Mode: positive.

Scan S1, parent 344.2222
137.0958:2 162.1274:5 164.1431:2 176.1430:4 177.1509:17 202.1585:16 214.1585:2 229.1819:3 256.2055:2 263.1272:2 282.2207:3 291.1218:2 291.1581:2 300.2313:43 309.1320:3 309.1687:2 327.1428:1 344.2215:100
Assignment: Likely formula C21H29NO3 ([M+H]+, ion C21H30NO3+). Estimated probability 0.70. RT = 308 s.
Peak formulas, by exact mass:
- 344.2215 C21H30NO3+ (precursor)
- 300.2313 C20H30NO+ (loss of CO2)
- 282.2207 C20H28N+ (loss of CH2O3)
- 256.2055 C18H26N+ (loss of C3H4O3)
- 214.1585 C15H20N+
- 202.1585 C14H20N+
- 177.1509 C12H19N+•
- 176.1430 C12H18N+
- 164.1431 C11H18N+
- 162.1274 C11H16N+
- 137.0958 C9H13O+
Ranked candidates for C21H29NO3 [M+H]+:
- CCc1cc(CCC2(C3CCCC3)CC(=O)CC(=O)O2)cc(CC)n1 (30%)
- other (70%)

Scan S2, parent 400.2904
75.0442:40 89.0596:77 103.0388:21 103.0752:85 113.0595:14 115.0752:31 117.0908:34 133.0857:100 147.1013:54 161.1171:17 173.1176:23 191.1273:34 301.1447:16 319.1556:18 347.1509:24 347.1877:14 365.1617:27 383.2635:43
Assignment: Likely formula C18H38O8 ([M+NH4]+, ion C18H42NO8+). A better scan would help confirm this. Estimated probability 0.86. RT = 309 s.
Peak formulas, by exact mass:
- 383.2635 C18H39O8+ (loss of NH3)
- 191.1273 C9H19O4+
- 173.1176 C9H17O3+
- 161.1171 C8H17O3+
- 147.1013 C7H15O3+
- 117.0908 C6H13O2+
- 115.0752 C6H11O2+
- 113.0595 C6H9O2+
- 103.0752 C5H11O2+
- 103.0388 C4H7O3+
- 89.0596 C4H9O2+
- 75.0442 C3H7O2+

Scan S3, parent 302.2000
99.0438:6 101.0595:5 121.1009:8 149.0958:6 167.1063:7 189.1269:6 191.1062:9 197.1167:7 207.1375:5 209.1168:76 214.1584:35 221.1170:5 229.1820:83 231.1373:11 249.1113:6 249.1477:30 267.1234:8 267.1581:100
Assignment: Low-mass fragments fit 101.0595 C5H9O2+, 99.0438 C5H7O2+. RT = 310 s

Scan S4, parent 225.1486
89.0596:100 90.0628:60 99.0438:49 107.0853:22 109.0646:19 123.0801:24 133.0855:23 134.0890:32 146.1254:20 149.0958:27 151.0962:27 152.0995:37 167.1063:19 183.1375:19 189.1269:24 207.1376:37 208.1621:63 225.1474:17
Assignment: Likely formula C13H20O3 ([M+H]+, ion C13H21O3+). A better scan would help confirm this. Estimated probability 0.73. RT = 313 s.
Peak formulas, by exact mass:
- 225.1474 C13H21O3+ (precursor)
- 207.1376 C13H19O2+ (loss of H2O)
- 189.1269 C13H17O+ (loss of 2 H2O)
- 183.1375 C11H19O2+ (loss of C2H2O)
- 167.1063 C10H15O2+ (loss of C3H6O)
- 149.0958 C10H13O+ (loss of C3H8O2)
- 123.0801 C8H11O+
- 109.0646 C7H9O+
- 107.0853 C8H11+
- 99.0438 C5H7O2+

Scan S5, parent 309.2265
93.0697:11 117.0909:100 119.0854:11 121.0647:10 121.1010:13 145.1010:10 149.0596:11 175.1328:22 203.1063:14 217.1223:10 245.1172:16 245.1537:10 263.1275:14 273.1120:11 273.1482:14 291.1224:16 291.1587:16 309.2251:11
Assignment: Ion formula probably C15H33O6+. Estimated probability 0.61. RT = 315 s.
Peak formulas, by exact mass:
- 309.2251 C15H33O6+ (precursor)
- 175.1328 C9H19O3+
- 121.0647 C8H9O+
- 119.0854 C9H11+
- 117.0909 C6H13O2+
- 93.0697 C7H9+
Ranked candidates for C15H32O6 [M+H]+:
- PPG (5), CC(O)COC(C)COC(C)COC(C)COC(C)CO (14%)
- CC(O)COC(C)COCC(C)OCC(C)OCC(C)O (5%)
- CC(O)COCC(C)OC(C)COCC(C)OC(C)CO (5%)
- other (76%)

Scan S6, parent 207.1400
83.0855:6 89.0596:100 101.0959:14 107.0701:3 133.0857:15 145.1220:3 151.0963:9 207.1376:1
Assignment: Likely formula C13H18O2 ([M+H]+, ion C13H19O2+). Estimated probability 0.84. RT = 315 s.
Peak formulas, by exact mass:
- 207.1376 C13H19O2+ (precursor)
- 101.0959 C6H13O+
- 83.0855 C6H11+

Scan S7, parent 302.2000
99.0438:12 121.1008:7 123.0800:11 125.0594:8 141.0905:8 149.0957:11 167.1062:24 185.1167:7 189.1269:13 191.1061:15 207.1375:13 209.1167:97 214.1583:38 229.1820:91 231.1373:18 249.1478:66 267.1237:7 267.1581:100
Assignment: Low-mass fragments fit 123.0800 C8H11O+, 99.0438 C5H7O2+. RT = 316 s

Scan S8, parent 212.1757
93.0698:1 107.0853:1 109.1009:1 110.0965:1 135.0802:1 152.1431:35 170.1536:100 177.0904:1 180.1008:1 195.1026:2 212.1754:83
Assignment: Likely formula C11H21N3O ([M+H]+, ion C11H22N3O+). Estimated probability 0.82. RT = 317 s.
Peak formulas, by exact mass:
- 212.1754 C11H22N3O+ (precursor)
- 170.1536 C10H20NO+ (loss of CH2N2)
- 152.1431 C10H18N+ (loss of CH4N2O)

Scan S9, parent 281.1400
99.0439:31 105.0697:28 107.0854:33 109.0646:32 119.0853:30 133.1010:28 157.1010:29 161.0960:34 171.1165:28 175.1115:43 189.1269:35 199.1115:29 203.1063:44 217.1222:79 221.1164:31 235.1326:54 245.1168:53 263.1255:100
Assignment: Low-mass fragments fit 171.1165 C13H15+, 157.1010 C12H13+, 119.0853 C9H11+, 109.0646 C7H9O+, 107.0854 C8H11+, 105.0697 C8H9+, 99.0439 C5H7O2+. RT = 319 s

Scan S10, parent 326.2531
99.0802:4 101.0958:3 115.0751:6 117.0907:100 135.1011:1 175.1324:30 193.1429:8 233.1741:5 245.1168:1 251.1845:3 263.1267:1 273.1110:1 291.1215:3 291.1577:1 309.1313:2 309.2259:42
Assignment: [M+NH4]+ of C15H32O6; a weak lead is PPG (5), CC(O)COC(C)COC(C)COC(C)COC(C)CO or something close to it. Likely class: Organooxygen compounds. Estimated probability 0.57. RT = 320 s.
Peak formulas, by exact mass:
- 309.2259 C15H33O6+ (loss of NH3)
- 233.1741 C12H25O4+ (loss of C3H11NO2)
- 193.1429 C9H21O4+
- 175.1324 C9H19O3+
- 117.0907 C6H13O2+
- 115.0751 C6H11O2+
Ranked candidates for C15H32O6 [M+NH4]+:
- PPG (5), CC(O)COC(C)COC(C)COC(C)COC(C)CO (33%)
- OCCCOCCCOCCCOCCCOCCCO (22%)
- CC(O)COCC(C)OCC(C)OCC(C)OCC(C)O (in silico) (6%)
- CC(O)COC(C)COCC(C)OCC(C)OCC(C)O (4%)
- CC(O)COCC(C)OC(C)COCC(C)OC(C)CO (3%)
- other (32%)

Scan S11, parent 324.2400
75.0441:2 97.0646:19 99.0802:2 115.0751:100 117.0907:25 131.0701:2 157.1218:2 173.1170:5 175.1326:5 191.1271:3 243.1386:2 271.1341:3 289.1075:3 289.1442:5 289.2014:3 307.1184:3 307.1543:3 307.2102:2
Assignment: Low-mass fragments fit 117.0907 C6H13O2+, 115.0751 C6H11O2+, 97.0646 C6H9O+. RT = 324 s

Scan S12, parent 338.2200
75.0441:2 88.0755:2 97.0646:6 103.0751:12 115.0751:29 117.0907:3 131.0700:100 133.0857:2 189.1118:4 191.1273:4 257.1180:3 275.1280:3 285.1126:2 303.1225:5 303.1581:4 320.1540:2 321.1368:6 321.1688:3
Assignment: Low-mass fragments fit 131.0700 C6H11O3+, 115.0751 C6H11O2+, 103.0751 C5H11O2+, 97.0646 C6H9O+. RT = 334 s

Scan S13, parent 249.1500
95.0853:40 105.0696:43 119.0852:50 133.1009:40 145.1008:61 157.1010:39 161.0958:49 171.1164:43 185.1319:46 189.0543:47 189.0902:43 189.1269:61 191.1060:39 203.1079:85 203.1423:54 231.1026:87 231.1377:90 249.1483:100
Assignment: Mass differences fit C2H6O to 203.1079. Low-mass fragments fit 171.1164 C13H15+, 157.1010 C12H13+, 119.0852 C9H11+, 105.0696 C8H9+, 95.0853 C7H11+. RT = 338 s

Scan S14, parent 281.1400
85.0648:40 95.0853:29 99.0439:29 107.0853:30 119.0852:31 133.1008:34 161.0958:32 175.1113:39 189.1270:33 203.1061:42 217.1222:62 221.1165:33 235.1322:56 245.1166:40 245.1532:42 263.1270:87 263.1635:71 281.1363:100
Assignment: Low-mass fragments fit 119.0852 C9H11+, 107.0853 C8H11+, 99.0439 C5H7O2+, 95.0853 C7H11+, 85.0648 C5H9O+. RT = 338 s

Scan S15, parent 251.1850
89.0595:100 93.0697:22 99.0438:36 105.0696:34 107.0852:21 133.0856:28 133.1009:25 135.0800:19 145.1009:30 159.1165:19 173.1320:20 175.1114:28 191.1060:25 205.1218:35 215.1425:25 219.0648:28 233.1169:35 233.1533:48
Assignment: [M+H]+ of C12H26O5; a weak lead is Tetraethyleneglycol monobutyl ether, CCCCOCCOCCOCCOCCO or something close to it. Likely class: Organooxygen compounds. Estimated probability 0.54. RT = 339 s.
Peak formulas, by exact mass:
- 135.0800 C9H11O+
- 107.0852 C8H11+
- 105.0696 C8H9+
- 99.0438 C5H7O2+
- 93.0697 C7H9+
- 89.0595 C4H9O2+
Ranked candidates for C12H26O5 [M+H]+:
- Tetraethyleneglycol monobutyl ether, CCCCOCCOCCOCCOCCO (39%)
- other (61%)

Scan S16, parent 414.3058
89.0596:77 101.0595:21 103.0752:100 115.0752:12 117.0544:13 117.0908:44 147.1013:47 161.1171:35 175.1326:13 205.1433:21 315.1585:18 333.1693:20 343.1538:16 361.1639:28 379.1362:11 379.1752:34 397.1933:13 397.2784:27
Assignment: Likely formula C19H40O8 ([M+NH4]+, ion C19H44NO8+). Likely class: Organooxygen compounds. Estimated probability 0.86. RT = 343 s.
Peak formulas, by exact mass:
- 397.2784 C19H41O8+ (loss of NH3)
- 205.1433 C10H21O4+
- 175.1326 C9H19O3+
- 161.1171 C8H17O3+
- 147.1013 C7H15O3+
- 117.0908 C6H13O2+
- 117.0544 C5H9O3+
- 115.0752 C6H11O2+
- 103.0752 C5H11O2+
- 101.0595 C5H9O2+
- 89.0596 C4H9O2+

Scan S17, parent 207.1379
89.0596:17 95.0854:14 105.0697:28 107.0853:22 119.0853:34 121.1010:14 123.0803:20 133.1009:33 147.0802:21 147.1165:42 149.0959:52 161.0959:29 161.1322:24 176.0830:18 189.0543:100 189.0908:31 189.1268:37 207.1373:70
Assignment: Ion formula C13H19O2+; adduct and structure open. Estimated probability 0.99. RT = 346 s.
Peak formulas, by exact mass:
- 207.1373 C13H19O2+ (precursor)
- 189.1268 C13H17O+ (loss of H2O)
- 161.1322 C12H17+ (loss of CH2O2)
- 161.0959 C11H13O+ (loss of C2H6O)
- 149.0959 C10H13O+ (loss of C3H6O)
- 147.1165 C11H15+ (loss of C2H4O2)
- 147.0802 C10H11O+ (loss of C3H8O)
- 123.0803 C8H11O+ (loss of C5H8O)
- 119.0853 C9H11+ (loss of C4H8O2)
- 107.0853 C8H11+
- 105.0697 C8H9+
- 95.0854 C7H11+

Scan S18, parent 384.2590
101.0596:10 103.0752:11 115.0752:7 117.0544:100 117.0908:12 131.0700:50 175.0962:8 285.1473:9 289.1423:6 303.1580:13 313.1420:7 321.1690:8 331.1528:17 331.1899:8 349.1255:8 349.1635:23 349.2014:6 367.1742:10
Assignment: Likely formula C17H34O8 ([M+NH4]+, ion C17H38NO8+). A better scan would help confirm this. Estimated probability 0.87. RT = 347 s.
Peak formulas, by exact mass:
- 175.0962 C8H15O4+
- 131.0700 C6H11O3+
- 117.0908 C6H13O2+
- 117.0544 C5H9O3+
- 115.0752 C6H11O2+
- 103.0752 C5H11O2+
- 101.0596 C5H9O2+
Ranked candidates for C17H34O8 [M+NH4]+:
- CCCCOC(=O)CCOCCOCCOCCOCCOCCO (11%)
- other (89%)

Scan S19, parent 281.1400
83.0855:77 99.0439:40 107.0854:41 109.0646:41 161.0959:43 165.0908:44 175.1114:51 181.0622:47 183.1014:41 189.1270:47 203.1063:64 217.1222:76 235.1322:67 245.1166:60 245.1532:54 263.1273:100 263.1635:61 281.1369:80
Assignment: Low-mass fragments fit 165.0908 C10H13O2+, 109.0646 C7H9O+, 107.0854 C8H11+, 99.0439 C5H7O2+, 83.0855 C6H11+. RT = 347 s

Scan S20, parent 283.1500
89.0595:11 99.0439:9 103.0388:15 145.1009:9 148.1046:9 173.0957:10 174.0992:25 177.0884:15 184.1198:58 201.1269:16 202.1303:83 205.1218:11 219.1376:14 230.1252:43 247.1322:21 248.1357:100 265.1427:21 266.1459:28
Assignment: Ranked ion formulas (unconfirmed): C10H23N2O7+, score 0.70. Top candidate: [M+H]+ of C10H22N2O7. Under C10H23N2O7+: fragments: 103.0388 C4H7O3+, 99.0439 C5H7O2+, 89.0595 C4H9O2+. RT = 351 s

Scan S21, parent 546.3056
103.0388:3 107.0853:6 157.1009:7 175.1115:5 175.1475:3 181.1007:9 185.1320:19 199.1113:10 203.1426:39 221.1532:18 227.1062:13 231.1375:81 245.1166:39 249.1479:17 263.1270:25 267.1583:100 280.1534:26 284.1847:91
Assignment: Ranked ion formulas (unconfirmed): C30H44NO8+, score 0.87. Under C30H44NO8+: peaks explained: 284.1847 C15H26NO4+, 280.1534 C15H22NO4+, 267.1583 C15H23O4+, 263.1270 C15H19O4+, 249.1479 C15H21O3+, 245.1166 C15H17O3+, 231.1375 C15H19O2+, 227.1062 C15H15O2+, 221.1532 C14H21O2+, 203.1426 C14H19O+, 199.1113 C14H15O+, 185.1320 C14H17+, 181.1007 C14H13+, 175.1115 C12H15O+, 157.1009 C12H13+, 107.0853 C8H11+. RT = 356 s

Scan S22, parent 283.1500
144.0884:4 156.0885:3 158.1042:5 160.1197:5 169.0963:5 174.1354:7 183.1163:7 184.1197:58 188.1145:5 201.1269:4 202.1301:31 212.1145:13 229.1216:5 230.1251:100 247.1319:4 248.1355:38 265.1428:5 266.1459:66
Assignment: Ranked ion formulas (unconfirmed): C10H23N2O7+, score 0.66. Top candidate: [M+H]+ of C10H22N2O7. RT = 358 s

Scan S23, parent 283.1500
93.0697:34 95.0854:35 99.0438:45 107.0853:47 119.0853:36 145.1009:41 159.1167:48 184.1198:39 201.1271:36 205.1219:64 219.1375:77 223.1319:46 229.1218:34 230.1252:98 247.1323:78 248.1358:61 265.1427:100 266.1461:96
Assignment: Low-mass fragments fit 119.0853 C9H11+, 107.0853 C8H11+, 99.0438 C5H7O2+, 95.0854 C7H11+, 93.0697 C7H9+. RT = 365 s

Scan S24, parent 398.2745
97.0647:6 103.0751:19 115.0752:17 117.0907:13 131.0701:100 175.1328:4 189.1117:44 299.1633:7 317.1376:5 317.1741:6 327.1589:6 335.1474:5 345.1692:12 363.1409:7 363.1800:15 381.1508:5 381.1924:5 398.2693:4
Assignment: Likely formula C18H36O8 ([M+NH4]+, ion C18H40NO8+). A better scan would help confirm this. Estimated probability 0.77. RT = 366 s.
Peak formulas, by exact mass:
- 398.2693 C18H40NO8+ (precursor)
- 189.1117 C9H17O4+
- 175.1328 C9H19O3+
- 131.0701 C6H11O3+
- 117.0907 C6H13O2+
- 115.0752 C6H11O2+
- 103.0751 C5H11O2+
- 97.0647 C6H9O+

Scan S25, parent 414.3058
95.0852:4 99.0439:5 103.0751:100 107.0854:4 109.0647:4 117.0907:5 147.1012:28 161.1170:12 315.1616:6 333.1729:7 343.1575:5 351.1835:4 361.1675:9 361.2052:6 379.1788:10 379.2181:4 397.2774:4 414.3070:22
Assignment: Ion formula probably C19H44NO8+. The call may need more than this one scan. Estimated probability 0.55. RT = 369 s.
Peak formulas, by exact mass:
- 414.3070 C19H44NO8+ (precursor)
- 161.1170 C8H17O3+
- 147.1012 C7H15O3+
- 117.0907 C6H13O2+
- 103.0751 C5H11O2+
- 99.0439 C5H7O2+
- 95.0852 C7H11+
